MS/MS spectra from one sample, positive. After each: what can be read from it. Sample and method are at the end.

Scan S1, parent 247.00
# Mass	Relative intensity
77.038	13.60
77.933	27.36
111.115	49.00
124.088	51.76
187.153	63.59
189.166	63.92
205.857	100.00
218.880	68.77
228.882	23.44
Reads as inorganic or metal-containing ion. This scan alone may not settle the call. Estimated probability 0.78. It comes off at 16.0 min.

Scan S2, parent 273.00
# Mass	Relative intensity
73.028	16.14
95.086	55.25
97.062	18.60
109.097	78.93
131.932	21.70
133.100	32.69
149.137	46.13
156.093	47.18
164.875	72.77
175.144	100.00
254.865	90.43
Reads as inorganic or metal-containing ion. This scan alone may not settle the call. Estimated probability 0.78. It comes off at 16.0 min.

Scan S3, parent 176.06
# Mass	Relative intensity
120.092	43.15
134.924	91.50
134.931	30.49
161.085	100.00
Reads as inorganic or metal-containing ion. This scan alone may not settle the call. Estimated probability 0.78. It comes off at 16.0 min.

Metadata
Species: Mus musculus
Instrument: ABI Sciex 5600 TripleTOF
Genotype: Ahr knockout (Ahr-/-)
Material: serum
Treatment: none (chow diet)
Run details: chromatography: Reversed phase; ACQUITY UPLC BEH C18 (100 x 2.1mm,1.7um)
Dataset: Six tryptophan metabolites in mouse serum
